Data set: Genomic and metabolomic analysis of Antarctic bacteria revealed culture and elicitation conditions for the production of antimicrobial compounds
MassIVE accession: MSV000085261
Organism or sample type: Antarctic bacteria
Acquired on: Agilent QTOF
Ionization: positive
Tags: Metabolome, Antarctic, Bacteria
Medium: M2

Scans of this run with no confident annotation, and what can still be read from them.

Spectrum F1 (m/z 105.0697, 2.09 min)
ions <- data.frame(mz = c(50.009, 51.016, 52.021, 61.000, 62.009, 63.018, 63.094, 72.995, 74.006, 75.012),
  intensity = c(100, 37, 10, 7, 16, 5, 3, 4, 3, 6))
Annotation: The ion is C8H9+. Much of the strong signal is not assigned to this ion.

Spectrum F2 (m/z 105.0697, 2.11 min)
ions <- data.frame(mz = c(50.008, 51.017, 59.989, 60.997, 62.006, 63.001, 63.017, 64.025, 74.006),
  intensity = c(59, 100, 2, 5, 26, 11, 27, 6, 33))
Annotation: The ion is C8H9+. Much of the strong signal is not assigned to this ion.

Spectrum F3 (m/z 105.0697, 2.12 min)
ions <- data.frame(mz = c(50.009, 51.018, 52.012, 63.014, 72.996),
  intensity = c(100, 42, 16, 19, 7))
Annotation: The ion is C8H9+. Much of the strong signal is not assigned to this ion.

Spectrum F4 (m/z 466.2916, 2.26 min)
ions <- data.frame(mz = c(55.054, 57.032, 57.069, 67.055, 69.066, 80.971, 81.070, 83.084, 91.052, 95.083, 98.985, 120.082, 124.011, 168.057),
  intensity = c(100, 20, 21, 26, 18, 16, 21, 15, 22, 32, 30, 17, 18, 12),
  label = c("C4H7+", NA, "C4H9+", "C5H7+", NA, NA, "C6H9+", "C6H11+", NA, NA, "H4O4P+", NA, NA, NA))
Annotation: Likely formula C22H44NO7P ([M+H]+, ion C22H45NO7P+). Likely class: Glycerophospholipids. Confidence 0.79.

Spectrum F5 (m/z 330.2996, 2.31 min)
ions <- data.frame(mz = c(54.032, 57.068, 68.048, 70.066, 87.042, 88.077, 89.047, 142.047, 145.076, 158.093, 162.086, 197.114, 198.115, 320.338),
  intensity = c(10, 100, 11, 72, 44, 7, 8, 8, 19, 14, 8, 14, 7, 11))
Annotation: The ion is C19H40NO3+. This scan alone may not settle the call. Much of the strong signal is not assigned to this ion.

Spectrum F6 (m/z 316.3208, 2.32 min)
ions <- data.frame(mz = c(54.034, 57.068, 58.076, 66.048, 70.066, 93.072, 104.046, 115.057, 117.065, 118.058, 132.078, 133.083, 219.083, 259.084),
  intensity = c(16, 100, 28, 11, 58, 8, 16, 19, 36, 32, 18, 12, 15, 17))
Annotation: The ion is C19H42NO2+. This scan alone may not settle the call. Much of the strong signal is not assigned to this ion.

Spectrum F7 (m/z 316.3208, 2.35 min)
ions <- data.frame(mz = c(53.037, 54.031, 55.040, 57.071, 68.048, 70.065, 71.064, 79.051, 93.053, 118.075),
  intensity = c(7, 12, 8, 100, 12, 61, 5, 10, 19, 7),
  label = c("C4H5+", NA, NA, "C4H9+", NA, "C4H8N+", NA, NA, NA, NA))
Annotation: Tentatively 2-[2-hydroxyethyl(pentadecyl)amino]ethanol, CCCCCCCCCCCCCCCN(CCO)CCO or a related isomer (C19H41NO2, [M+H]+). Likely class: Organonitrogen compounds. Confidence 0.53.
Ranked candidates for C19H41NO2 [M+H]+: 2-[2-hydroxyethyl(pentadecyl)amino]ethanol, CCCCCCCCCCCCCCCN(CCO)CCO 53%; something else 47%

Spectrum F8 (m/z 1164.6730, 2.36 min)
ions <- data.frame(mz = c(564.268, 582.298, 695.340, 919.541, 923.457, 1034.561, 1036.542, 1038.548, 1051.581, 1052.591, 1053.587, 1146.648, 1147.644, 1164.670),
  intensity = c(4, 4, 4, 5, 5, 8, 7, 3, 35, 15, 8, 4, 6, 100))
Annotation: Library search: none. No formula scored well. Mass differences fit NH3 to 1147.644.

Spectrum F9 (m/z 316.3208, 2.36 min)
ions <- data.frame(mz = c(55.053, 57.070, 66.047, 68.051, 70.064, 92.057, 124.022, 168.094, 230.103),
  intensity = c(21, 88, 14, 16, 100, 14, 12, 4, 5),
  label = c("C4H7+", "C4H9+", NA, "C4H6N+", "C4H8N+", NA, NA, NA, NA))
Annotation: Tentatively 2-[2-hydroxyethyl(pentadecyl)amino]ethanol, CCCCCCCCCCCCCCCN(CCO)CCO or a related isomer (C19H41NO2, [M+H]+). Likely class: Organonitrogen compounds. Confidence 0.54.
Ranked candidates for C19H41NO2 [M+H]+: 2-[2-hydroxyethyl(pentadecyl)amino]ethanol, CCCCCCCCCCCCCCCN(CCO)CCO 54%; something else 46%

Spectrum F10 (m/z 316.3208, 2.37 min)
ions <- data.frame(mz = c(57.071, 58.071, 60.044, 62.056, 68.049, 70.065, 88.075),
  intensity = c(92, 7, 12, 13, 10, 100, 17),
  label = c("C4H9+", NA, "C2H6NO+", NA, "C4H6N+", "C4H8N+", "C4H10NO+"))
Annotation: Tentatively 2-[2-hydroxyethyl(pentadecyl)amino]ethanol, CCCCCCCCCCCCCCCN(CCO)CCO or a related isomer (C19H41NO2, [M+H]+). Likely class: Organonitrogen compounds. Confidence 0.55.
Ranked candidates for C19H41NO2 [M+H]+: 2-[2-hydroxyethyl(pentadecyl)amino]ethanol, CCCCCCCCCCCCCCCN(CCO)CCO 55%; something else 45%

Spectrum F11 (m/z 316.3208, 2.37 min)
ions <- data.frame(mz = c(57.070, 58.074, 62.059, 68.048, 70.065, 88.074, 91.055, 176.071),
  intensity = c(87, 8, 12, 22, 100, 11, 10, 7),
  label = c("C4H9+", NA, "C2H8NO+", "C4H6N+", "C4H8N+", "C4H10NO+", NA, NA))
Annotation: Tentatively 2-[2-hydroxyethyl(pentadecyl)amino]ethanol, CCCCCCCCCCCCCCCN(CCO)CCO or a related isomer (C19H41NO2, [M+H]+). Likely class: Organonitrogen compounds. Confidence 0.55.
Ranked candidates for C19H41NO2 [M+H]+: 2-[2-hydroxyethyl(pentadecyl)amino]ethanol, CCCCCCCCCCCCCCCN(CCO)CCO 55%; something else 45%

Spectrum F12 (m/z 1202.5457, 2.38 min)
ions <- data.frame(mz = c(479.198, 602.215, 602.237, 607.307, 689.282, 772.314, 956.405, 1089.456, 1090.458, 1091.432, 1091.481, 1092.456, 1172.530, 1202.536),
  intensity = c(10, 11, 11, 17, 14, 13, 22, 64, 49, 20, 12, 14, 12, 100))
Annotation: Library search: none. No formula scored well. Mass differences fit CH2O to 1172.530.

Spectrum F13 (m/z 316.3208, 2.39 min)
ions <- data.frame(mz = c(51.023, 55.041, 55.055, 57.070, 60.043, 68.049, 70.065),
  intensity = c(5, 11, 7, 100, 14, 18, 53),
  label = c("C4H3+", NA, "C4H7+", "C4H9+", "C2H6NO+", "C4H6N+", "C4H8N+"))
Annotation: Tentatively 2-[2-hydroxyethyl(pentadecyl)amino]ethanol, CCCCCCCCCCCCCCCN(CCO)CCO or a related isomer (C19H41NO2, [M+H]+). Likely class: Organonitrogen compounds. Confidence 0.55.
Ranked candidates for C19H41NO2 [M+H]+: 2-[2-hydroxyethyl(pentadecyl)amino]ethanol, CCCCCCCCCCCCCCCN(CCO)CCO 55%; something else 45%

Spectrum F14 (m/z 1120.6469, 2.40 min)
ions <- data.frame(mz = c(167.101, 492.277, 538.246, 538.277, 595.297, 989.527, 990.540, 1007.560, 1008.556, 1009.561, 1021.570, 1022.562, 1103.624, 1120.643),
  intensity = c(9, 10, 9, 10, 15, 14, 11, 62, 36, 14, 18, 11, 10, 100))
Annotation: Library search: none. No formula scored well. Mass differences fit NH3 to 1103.624.

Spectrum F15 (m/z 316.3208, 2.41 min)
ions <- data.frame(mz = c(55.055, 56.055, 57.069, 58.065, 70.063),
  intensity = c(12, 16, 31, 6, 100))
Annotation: Likely formula C19H38O2 ([M+NH4]+, ion C19H42NO2+). Much of the strong signal is not assigned to this ion.

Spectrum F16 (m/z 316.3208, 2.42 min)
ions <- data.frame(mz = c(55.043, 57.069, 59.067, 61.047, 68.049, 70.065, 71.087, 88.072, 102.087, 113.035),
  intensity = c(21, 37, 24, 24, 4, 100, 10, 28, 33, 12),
  label = c(NA, "C4H9+", NA, NA, "C4H6N+", "C4H8N+", NA, NA, NA, NA))
Annotation: The ion is C19H42NO2+. This scan alone may not settle the call. Confidence 0.95.
Ranked candidates for C19H41NO2 [M+H]+: 2-[2-hydroxyethyl(pentadecyl)amino]ethanol, CCCCCCCCCCCCCCCN(CCO)CCO 21%; something else 79%

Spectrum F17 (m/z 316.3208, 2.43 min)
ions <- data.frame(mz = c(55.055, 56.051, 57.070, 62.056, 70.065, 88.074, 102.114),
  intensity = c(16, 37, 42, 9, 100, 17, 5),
  label = c("C4H7+", "C3H6N+", "C4H9+", NA, "C4H8N+", "C4H10NO+", NA))
Annotation: Likely formula C19H41NO2 ([M+H]+, ion C19H42NO2+). Confidence 0.88.
Ranked candidates for C19H41NO2 [M+H]+: 2-[2-hydroxyethyl(pentadecyl)amino]ethanol, CCCCCCCCCCCCCCCN(CCO)CCO 33%; something else 67%

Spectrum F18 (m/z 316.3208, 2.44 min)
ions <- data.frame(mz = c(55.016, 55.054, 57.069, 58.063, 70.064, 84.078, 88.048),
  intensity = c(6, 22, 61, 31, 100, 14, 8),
  label = c(NA, "C4H7+", "C4H9+", NA, "C4H8N+", NA, NA))
Annotation: Tentatively 2-[2-hydroxyethyl(pentadecyl)amino]ethanol, CCCCCCCCCCCCCCCN(CCO)CCO or a related isomer (C19H41NO2, [M+H]+). Likely class: Organonitrogen compounds. Confidence 0.53.
Ranked candidates for C19H41NO2 [M+H]+: 2-[2-hydroxyethyl(pentadecyl)amino]ethanol, CCCCCCCCCCCCCCCN(CCO)CCO 53%; something else 47%

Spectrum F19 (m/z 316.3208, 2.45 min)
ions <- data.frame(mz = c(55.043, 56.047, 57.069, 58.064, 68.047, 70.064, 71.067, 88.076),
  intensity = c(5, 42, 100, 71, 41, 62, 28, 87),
  label = c(NA, NA, "C4H9+", "C3H8N+", NA, "C4H8N+", NA, "C4H10NO+"))
Annotation: Likely formula C19H41NO2 ([M+H]+, ion C19H42NO2+). Confidence 0.73.

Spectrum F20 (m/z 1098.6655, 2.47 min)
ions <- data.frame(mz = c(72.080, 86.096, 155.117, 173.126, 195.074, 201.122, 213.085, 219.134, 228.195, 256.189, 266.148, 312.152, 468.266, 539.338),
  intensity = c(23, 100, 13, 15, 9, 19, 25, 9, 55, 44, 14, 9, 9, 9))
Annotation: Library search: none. No formula scored well. Low-mass fragments fit 86.096 C5H12N+, 72.080 C4H10N+. Possible markers: 86.096 (leucine or isoleucine immonium).

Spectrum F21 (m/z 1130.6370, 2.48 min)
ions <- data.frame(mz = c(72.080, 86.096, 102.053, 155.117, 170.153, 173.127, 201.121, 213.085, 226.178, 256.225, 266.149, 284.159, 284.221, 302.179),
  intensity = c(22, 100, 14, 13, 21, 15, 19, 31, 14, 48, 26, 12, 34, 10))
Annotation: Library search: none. No formula scored well. Low-mass fragments fit 102.053 C4H8NO2+, 86.096 C5H12N+, 72.080 C4H10N+. Possible markers: 86.096 (leucine or isoleucine immonium).

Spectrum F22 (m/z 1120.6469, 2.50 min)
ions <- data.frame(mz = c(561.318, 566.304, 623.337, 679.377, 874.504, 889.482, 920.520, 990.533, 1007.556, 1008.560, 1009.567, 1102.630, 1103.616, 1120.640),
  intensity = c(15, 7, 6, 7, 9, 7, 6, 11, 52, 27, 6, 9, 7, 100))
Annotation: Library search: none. No formula scored well. Mass differences fit NH3 to 1103.616, H2O to 1102.630.

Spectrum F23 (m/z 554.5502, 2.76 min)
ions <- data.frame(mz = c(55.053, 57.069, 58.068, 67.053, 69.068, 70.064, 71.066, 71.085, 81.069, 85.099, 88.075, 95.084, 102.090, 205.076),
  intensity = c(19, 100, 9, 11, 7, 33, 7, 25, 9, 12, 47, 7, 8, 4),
  label = c("C4H7+", "C4H9+", NA, "C5H7+", NA, NA, NA, "C5H11+", "C6H9+", NA, NA, "C7H11+", NA, NA))
Annotation: Tentative composition C35H72NO3+. Confidence 0.88.

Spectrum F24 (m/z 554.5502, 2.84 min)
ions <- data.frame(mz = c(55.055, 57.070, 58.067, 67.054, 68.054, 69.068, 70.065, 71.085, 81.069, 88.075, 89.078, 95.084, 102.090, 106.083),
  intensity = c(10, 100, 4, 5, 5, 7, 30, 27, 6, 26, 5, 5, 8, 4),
  label = c("C4H7+", "C4H9+", NA, "C5H7+", NA, "C5H9+", NA, "C5H11+", "C6H9+", NA, NA, "C7H11+", NA, NA))
Annotation: Tentative composition C35H72NO3+. Confidence 0.88.

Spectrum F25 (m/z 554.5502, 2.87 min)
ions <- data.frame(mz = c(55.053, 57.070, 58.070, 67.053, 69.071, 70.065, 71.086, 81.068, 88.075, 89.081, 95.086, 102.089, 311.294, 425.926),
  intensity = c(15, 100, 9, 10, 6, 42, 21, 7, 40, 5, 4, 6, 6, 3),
  label = c("C4H7+", "C4H9+", NA, "C5H7+", "C5H9+", NA, "C5H11+", "C6H9+", NA, NA, NA, NA, "C20H39O2+", NA))
Annotation: Tentative composition C35H72NO3+. Confidence 0.88.

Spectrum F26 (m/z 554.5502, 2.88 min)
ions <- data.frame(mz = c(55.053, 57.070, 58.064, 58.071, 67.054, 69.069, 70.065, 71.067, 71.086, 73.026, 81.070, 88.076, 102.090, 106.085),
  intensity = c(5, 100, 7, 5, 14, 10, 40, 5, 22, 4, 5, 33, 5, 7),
  label = c("C4H7+", "C4H9+", NA, NA, "C5H7+", "C5H9+", NA, NA, "C5H11+", NA, "C6H9+", NA, NA, NA))
Annotation: Tentative composition C35H72NO3+. Confidence 0.88.

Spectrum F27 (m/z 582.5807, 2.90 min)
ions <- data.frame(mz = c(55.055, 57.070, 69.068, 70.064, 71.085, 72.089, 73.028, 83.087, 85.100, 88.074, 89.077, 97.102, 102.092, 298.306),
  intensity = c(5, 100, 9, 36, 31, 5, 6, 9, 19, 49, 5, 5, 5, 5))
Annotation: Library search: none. Candidate ion formulas, none certain: C37H76NO3+ (score 0.79, explains 75%). The first would be C37H75NO3 as [M+H]+. If C37H76NO3+: fragment formulas: 102.092 C5H12NO+, 97.102 C7H13+, 88.074 C4H10NO+, 85.100 C6H13+, 83.087 C6H11+, 73.028 C3H5O2+, 71.085 C5H11+, 70.064 C4H8N+, 69.068 C5H9+, 57.070 C4H9+, 55.055 C4H7+.

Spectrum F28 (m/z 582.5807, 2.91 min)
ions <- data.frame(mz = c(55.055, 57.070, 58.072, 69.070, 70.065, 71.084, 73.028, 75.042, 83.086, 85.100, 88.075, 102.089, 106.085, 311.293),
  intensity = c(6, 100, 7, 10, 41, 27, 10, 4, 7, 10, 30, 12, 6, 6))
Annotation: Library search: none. Candidate ion formulas, none certain: C37H76NO3+ (score 0.76, explains 82%). The first would be C37H75NO3 as [M+H]+. If C37H76NO3+: main product ions: 311.293 C20H39O2+, 106.085 C4H12NO2+, 102.089 C5H12NO+, 88.075 C4H10NO+, 85.100 C6H13+, 83.086 C6H11+, 73.028 C3H5O2+, 71.084 C5H11+, 70.065 C4H8N+, 69.070 C5H9+, 57.070 C4H9+, 55.055 C4H7+.

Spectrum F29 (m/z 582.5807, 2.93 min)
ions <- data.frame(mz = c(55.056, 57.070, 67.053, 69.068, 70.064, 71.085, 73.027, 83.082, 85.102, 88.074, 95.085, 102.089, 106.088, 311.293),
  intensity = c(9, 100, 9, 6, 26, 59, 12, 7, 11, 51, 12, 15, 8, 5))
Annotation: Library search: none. Candidate ion formulas, none certain: C37H76NO3+ (score 0.81, explains 76%). The first would be C37H75NO3 as [M+H]+. If C37H76NO3+: main product ions: 311.293 C20H39O2+, 95.085 C7H11+, 88.074 C4H10NO+, 85.102 C6H13+, 73.027 C3H5O2+, 71.085 C5H11+, 70.064 C4H8N+, 69.068 C5H9+, 67.053 C5H7+, 57.070 C4H9+, 55.056 C4H7+.
